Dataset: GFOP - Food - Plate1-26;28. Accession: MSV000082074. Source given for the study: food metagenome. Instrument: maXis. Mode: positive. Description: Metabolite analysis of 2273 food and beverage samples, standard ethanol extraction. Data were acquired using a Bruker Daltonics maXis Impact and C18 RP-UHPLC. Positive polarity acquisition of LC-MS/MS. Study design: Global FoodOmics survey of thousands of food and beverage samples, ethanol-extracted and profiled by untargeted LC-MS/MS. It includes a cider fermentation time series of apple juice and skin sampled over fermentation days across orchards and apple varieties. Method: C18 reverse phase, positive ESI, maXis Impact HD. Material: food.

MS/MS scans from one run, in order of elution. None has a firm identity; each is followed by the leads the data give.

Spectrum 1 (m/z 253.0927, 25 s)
98.060,"0.05"(C5H8NO+)  110.071,"0.10"(C5H8N3+)  125.071,"0.09"(C6H9N2O+)  137.046,"1.00"(C5H5N4O+)  138.048,"0.06"
167.118,"0.12"  195.113,"0.50"  196.116,"0.05"
Annotation: Tentatively Deoxyinosine, O=c1[nH]cnc2c1ncn2C1CC(O)C(CO)O1 or a related isomer (C10H12N4O4, [M+H]+). Class: Purine nucleosides. Confidence 0.63.
Possible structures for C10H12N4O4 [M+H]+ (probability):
- Deoxyinosine, O=c1[nH]cnc2c1ncn2C1CC(O)C(CO)O1, p=0.39
- 1-[4-hydroxy-5-(hydroxymethyl)oxolan-2-yl]-7H-purin-6-one, O=c1c2[nH]cnc2ncn1C1CC(O)C(CO)O1, p=0.03
- not listed, p=0.58

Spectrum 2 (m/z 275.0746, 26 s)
86.060,"0.05"(C4H8NO+)  86.097,"0.25"  116.071,"0.10"(C5H10NO2+)  121.065,"0.10"(C8H9O+)  122.072,"0.04"(C6H8N3+)
132.100,"0.23"  144.069,"0.08"  148.095,"0.05"  159.027,"1.00"(C5H4N4NaO+)  160.030,"0.07"
167.083,"0.04"  199.052,"0.04"  212.129,"0.09"  217.132,"0.05"  230.138,"0.14"
231.140,"0.06"  233.131,"0.12"  258.144,"0.05"
Annotation: Ion formula probably C10H12N4NaO4+. Confidence 0.66.
Possible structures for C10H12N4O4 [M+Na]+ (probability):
- Deoxyinosine, O=c1[nH]cnc2c1ncn2C1CC(O)C(CO)O1, p=0.38
- O=c1[nH]cnc2c1ncn2C1OC(CO)CC1O, p=0.03
- not listed, p=0.59

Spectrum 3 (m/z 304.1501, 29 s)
72.082,"0.07"  84.044,"0.14"(C4H6NO+)  96.046,"0.07"  110.070,"0.04"  116.071,"0.09"(C5H10NO2+)
118.086,"0.20"(C5H12NO2+)  120.080,"0.49"(C8H10N+)  121.084,"0.05"  129.102,"0.21"(C6H13N2O+)  130.049,"0.29"(C5H8NO3+)
137.045,"1.00"(C4H9O5+)  138.047,"0.08"  141.067,"0.07"  156.102,"0.06"(C8H14NO2+)  166.086,"0.19"(C9H12NO2+)
170.045,"0.14"(C7H8NO4+)  175.105,"0.08"  184.097,"0.09"(C9H14NO3+)  215.139,"0.05"(C10H19N2O3+ (loss of C2H3NO3))  241.120,"0.05"
258.177,"0.05"
Annotation: Ion formula probably C12H22N3O6+. Confidence 0.52.
Possible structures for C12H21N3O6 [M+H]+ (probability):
- gamma-Glu-Val-Gly, CC(C)C(NC(=O)CCC(N)C(=O)O)C(=O)NCC(=O)O, p=0.15
- not listed, p=0.85

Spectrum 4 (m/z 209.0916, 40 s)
84.045,"0.04"(C4H6NO+)  93.071,"0.05"  103.055,"0.11"(C8H7+)  109.076,"0.05"(C6H9N2+)  121.065,"0.38"(C8H9O+ (loss of C2H4N2O2))
122.070,"0.06"  125.071,"0.14"(C6H9N2O+ (loss of C4H4O2))  147.087,"0.05"  148.098,"0.08"  149.107,"1.00"
150.114,"0.20"  161.108,"0.06"  163.124,"0.06"  165.100,"0.05"  181.096,"0.14"(C9H13N2O2+ (loss of CO))
191.117,"0.12"  207.069,"0.05"  207.114,"0.09"
Annotation: Ion formula probably C10H13N2O3+. May be an in-source fragment. Confidence 0.71.

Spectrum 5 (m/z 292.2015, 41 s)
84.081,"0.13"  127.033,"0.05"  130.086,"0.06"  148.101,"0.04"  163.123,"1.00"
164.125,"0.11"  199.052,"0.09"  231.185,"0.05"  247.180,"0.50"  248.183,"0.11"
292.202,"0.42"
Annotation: Tentative formulas, best first: C16H26N3O2+, score 0.27. Precursor loses CH3NO to 247.180. Low-mass fragments fit 163.123 C10H15N2+, 130.086 C6H12NO2+.

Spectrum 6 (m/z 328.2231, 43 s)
70.067,"0.05"  96.082,"0.10"(C6H10N+)  98.096,"0.10"(C6H12N+)  105.069,"0.02"  110.071,"0.03"(C5H8N3+)
116.071,"0.12"(C5H10NO2+)  120.080,"0.08"(C8H10N+)  124.075,"0.21"  125.078,"0.02"  126.091,"0.02"(C7H12NO+)
127.087,"0.07"(C6H11N2O+)  128.070,"0.02"(C6H10NO2+)  140.071,"0.03"(C7H10NO2+)  142.086,"0.31"(C7H12NO2+)  144.102,"0.07"(C7H14NO2+)
152.071,"0.06"(C8H10NO2+)  153.138,"0.03"  154.084,"0.06"  166.086,"0.04"(C9H12NO2+)  167.119,"0.04"(C9H15N2O+)
168.089,"0.13"(C8H12N2O2+•)  169.096,"0.04"  170.116,"0.04"  187.107,"0.13"(C8H15N2O3+)  195.112,"0.03"
195.149,"0.19"(C11H19N2O+)  196.153,"0.02"  197.128,"0.05"(C10H17N2O2+)  223.143,"0.24"(C12H19N2O2+)  224.147,"0.03"
229.153,"0.15"  241.155,"0.28"(C12H21N2O3+ (loss of C4H9NO))  242.159,"0.03"  269.151,"0.35"  270.153,"0.05"
328.223,"1.00"(C16H30N3O4+ (precursor))
Annotation: Ion formula probably C16H30N3O4+. Confidence 0.54.

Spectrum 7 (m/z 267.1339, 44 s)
84.045,"0.10"(C4H6NO+)  103.056,"0.05"  121.065,"1.00"(C8H9O+)  122.069,"0.06"  130.050,"0.15"(C5H8NO3+)
267.133,"0.04"(C13H19N2O4+ (precursor))
Annotation: Tentatively gamma-glutamyltyramine, NC(CCC(=O)NCCc1ccc(O)cc1)C(=O)O (C13H18N2O4, [M+H]+). Class: Carboxylic acids and derivatives. Confidence 0.70.
Possible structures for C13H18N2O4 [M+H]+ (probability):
- gamma-glutamyltyramine, NC(CCC(=O)NCCc1ccc(O)cc1)C(=O)O, p=0.70
- NC(=O)CCC(NCCc1ccc(O)cc1)C(=O)O, p=0.03
- not listed, p=0.27

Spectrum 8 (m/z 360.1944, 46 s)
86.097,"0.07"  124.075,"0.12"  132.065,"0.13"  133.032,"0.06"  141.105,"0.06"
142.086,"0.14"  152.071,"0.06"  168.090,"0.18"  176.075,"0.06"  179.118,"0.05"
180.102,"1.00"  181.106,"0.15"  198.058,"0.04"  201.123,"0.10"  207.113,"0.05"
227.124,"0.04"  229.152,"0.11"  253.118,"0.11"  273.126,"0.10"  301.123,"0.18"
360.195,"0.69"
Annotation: Tentative formulas, best first: C16H30N3O4S+, score 0.27. Low-mass fragments fit 152.071 C8H10NO2+, 132.065 C5H10NO3+, 86.097 C5H12N+.
